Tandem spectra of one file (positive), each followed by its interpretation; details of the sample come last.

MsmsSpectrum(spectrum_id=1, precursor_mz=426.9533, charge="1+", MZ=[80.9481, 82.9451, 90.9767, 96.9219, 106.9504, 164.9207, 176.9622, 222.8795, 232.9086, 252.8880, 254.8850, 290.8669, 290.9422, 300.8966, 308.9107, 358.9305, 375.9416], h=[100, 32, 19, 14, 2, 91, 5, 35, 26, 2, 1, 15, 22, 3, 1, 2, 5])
Likely inorganic or metal-containing ion. Estimated probability 0.80. tR 35 s.

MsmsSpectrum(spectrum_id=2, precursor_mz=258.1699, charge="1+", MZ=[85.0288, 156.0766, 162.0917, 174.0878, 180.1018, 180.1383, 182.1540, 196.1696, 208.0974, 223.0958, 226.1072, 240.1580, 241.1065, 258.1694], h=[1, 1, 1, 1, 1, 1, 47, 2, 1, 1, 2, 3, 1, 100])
Not annotated. tR 225 s.

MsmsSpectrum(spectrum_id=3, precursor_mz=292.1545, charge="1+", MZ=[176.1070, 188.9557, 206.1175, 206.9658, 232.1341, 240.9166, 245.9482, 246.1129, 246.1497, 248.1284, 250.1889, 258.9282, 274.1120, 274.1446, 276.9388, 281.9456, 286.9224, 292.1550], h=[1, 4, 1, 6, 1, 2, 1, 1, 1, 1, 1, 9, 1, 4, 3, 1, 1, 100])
No annotation. tR 44 s.

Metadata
Source given for the study: environmental samples
Acquired on: Q Exactive
Setting: coral reef, Moorea
Extract: solid-phase extraction (PPL)
Material: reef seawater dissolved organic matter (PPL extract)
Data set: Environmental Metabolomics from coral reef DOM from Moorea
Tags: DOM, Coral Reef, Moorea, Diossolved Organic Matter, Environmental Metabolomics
